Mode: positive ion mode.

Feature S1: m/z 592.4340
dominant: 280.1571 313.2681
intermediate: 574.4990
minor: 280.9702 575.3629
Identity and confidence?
Tentative composition C31H63NO7P+. This scan alone may not settle the call. RT = 2851 s

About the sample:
Source: Homo sapiens
Acquired on: LTQ Orbitrap Velos
Preparation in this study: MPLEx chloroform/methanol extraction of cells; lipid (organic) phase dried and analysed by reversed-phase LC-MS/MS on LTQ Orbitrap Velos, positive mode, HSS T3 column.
Material: primary human airway epithelial cells
Method: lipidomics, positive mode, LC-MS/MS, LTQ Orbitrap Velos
Time: 36 h
Extract: MPLEx chloroform/methanol, lipid phase
Treatment: icMERS-CoV infection
Title: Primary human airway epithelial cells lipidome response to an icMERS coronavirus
